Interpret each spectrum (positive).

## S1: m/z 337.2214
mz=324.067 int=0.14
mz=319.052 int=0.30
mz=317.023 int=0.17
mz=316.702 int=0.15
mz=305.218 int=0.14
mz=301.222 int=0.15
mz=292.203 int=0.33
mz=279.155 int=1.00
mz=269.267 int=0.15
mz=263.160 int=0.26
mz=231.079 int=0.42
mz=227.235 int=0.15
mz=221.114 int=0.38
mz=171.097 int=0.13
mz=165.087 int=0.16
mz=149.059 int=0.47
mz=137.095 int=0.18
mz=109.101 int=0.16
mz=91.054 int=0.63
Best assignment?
Low-mass fragments fit 109.101 C8H13+, 91.054 C7H7+. Possible markers: 91.054 (benzyl or tropylium). Formula: undetermined. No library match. RT 6.1 min.

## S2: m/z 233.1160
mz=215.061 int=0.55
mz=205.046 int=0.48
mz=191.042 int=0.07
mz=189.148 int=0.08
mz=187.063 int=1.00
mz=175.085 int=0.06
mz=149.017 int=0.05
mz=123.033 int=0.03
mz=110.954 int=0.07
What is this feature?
Ion formula C14H17O3+; adduct and structure open. A better scan would help confirm this. Some main peaks are unassigned, so the spectrum may be mixed. RT 5.8 min.

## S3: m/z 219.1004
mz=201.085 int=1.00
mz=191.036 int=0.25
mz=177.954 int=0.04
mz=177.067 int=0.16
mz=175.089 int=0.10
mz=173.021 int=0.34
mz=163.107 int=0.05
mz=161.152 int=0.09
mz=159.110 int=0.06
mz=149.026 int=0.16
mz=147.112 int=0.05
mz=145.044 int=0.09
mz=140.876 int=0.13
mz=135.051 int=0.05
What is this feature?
Ion formula C13H15O3+; adduct and structure open. A better scan would help confirm this. Some main peaks are unassigned, so the spectrum may be mixed. RT 6.4 min.

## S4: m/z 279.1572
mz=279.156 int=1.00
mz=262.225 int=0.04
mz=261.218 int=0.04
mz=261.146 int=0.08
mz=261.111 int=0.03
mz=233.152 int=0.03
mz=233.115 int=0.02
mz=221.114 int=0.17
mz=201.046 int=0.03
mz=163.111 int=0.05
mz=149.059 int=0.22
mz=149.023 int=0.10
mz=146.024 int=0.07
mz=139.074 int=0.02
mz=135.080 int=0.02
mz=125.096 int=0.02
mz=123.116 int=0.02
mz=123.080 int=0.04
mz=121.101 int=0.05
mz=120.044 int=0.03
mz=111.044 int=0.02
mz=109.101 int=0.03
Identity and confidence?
Mass differences fit CH2O2 to 233.152. Low-mass fragments fit 163.111 C11H15O+, 135.080 C9H11O+, 125.096 C8H13O+, 123.116 C9H15+, 121.101 C9H13+, 111.044 C6H7O2+, 109.101 C8H13+. Formula: undetermined. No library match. RT 5.3 min.

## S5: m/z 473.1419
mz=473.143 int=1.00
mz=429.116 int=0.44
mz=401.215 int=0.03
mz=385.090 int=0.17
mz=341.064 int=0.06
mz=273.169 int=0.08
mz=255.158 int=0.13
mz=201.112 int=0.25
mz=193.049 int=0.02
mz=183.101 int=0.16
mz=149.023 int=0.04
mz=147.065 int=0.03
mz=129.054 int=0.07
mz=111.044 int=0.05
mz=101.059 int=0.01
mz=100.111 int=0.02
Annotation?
Tentative formulas, best first: C24H25O10+ (score 0.88, explains 84%). If C24H25O10+: peaks explained: 429.116 C22H21O9+, 385.090 C20H17O8+, 341.064 C18H13O7+, 201.112 C10H17O4+, 193.049 C10H9O4+, 183.101 C10H15O3+, 149.023 C8H5O3+, 147.065 C6H11O4+, 129.054 C6H9O3+, 111.044 C6H7O2+. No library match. RT 6.3 min.

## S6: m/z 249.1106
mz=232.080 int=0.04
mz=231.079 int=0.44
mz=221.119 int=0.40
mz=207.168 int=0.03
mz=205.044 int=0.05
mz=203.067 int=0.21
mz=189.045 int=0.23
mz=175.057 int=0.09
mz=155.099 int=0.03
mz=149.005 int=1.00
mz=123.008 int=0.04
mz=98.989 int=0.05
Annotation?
Ion formula C14H17O4+; adduct and structure open. A better scan would help confirm this. Some main peaks are unassigned, so the spectrum may be mixed. RT 5.7 min.

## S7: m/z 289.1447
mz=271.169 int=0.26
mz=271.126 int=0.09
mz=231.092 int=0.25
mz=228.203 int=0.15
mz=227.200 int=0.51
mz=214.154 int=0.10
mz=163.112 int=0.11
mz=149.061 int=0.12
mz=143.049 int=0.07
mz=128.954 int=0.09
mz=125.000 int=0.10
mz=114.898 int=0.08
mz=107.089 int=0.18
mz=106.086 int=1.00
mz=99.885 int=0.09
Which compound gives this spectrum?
Low-mass fragments fit 163.112 C11H15O+. Formula: undetermined. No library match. RT 5.5 min.

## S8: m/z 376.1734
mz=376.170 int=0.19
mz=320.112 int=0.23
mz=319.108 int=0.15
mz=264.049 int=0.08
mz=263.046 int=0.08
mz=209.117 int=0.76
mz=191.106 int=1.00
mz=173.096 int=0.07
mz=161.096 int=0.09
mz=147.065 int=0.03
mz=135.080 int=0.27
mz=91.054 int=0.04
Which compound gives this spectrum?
Tentative composition C20H26NO6+. (p = 0.81). RT 5.9 min.
Peak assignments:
135.080 C9H11O+
161.096 C11H13O+
173.096 C12H13O+
191.106 C12H15O2+
209.117 C12H17O3+
264.049 C12H10NO6+
320.112 C16H18NO6+ loss of C4H8
376.170 precursor

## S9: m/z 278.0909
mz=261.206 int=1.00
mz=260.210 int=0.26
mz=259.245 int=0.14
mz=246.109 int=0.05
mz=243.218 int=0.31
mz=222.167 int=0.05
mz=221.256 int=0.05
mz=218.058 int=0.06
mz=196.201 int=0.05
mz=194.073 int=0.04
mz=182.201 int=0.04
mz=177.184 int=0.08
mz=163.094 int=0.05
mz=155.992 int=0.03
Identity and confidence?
Ion formula C16H12N3O2+; adduct and structure open. A better scan would help confirm this. Some main peaks are unassigned, so the spectrum may be mixed. RT 6.3 min.

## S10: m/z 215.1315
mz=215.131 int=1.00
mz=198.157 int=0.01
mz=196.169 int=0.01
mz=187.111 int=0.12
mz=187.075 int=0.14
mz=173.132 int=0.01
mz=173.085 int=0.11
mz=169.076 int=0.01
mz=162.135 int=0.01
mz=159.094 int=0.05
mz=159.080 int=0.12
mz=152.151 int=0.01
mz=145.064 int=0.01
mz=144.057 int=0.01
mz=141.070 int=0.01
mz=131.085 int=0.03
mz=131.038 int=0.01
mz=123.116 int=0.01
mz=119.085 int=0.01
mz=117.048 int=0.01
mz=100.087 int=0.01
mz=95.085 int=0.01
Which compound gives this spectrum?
Mass differences fit C3H6 to 173.085. Low-mass fragments fit 173.132 C13H17+, 141.070 C11H9+, 123.116 C9H15+, 95.085 C7H11+. Formula: undetermined. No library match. RT 5.5 min.

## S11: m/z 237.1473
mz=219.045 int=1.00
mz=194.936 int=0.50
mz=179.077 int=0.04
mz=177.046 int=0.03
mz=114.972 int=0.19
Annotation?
Tentative composition C14H21O3+. A better scan would help confirm this. Some main peaks are unassigned, so the spectrum may be mixed. RT 6.4 min.

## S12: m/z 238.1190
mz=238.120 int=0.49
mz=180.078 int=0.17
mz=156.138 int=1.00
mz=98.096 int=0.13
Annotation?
Low-mass fragments fit 156.138 C9H18NO+, 98.096 C6H12N+. Tentative formulas, best first: C9H21NO4P+ (score 0.25, explains 75%). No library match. RT 5.6 min.

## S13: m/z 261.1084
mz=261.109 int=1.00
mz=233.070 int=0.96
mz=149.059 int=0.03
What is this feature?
Tentative composition C13H18NaO4+. A better scan would help confirm this. RT 6.2 min.

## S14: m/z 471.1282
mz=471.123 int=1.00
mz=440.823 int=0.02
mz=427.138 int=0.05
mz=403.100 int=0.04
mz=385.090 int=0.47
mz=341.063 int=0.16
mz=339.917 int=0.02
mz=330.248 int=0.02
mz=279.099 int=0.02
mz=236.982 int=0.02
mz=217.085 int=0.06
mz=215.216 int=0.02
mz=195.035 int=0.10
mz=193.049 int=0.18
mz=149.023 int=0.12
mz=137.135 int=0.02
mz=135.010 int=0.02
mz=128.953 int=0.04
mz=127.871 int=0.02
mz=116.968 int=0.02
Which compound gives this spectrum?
Tentative formulas, best first: C16H29N2O10P2+ (score 0.12, explains 73%). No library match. RT 6.7 min.

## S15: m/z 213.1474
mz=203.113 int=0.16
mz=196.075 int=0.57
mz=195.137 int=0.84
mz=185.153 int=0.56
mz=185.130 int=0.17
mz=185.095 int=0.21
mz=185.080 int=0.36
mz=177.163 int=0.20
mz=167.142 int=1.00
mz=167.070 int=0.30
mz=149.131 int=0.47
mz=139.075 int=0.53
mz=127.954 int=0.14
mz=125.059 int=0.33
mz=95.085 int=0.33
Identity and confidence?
Mass differences fit H2O to 195.137, CO to 185.153, CH2O2 to 167.142. Low-mass fragments fit 125.059 C7H9O2+, 95.085 C7H11+. Formula: undetermined. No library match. RT 5.4 min.

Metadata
Source: Homo sapiens
MS platform: LTQ Orbitrap Velos
Study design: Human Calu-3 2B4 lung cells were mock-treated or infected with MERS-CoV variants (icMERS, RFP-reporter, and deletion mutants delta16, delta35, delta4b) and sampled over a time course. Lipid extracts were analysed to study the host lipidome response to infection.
Method: lipidomics, positive mode
Material: Calu-3 2B4 cells
Treatment: mock infection
Time: 24 hours
Dataset: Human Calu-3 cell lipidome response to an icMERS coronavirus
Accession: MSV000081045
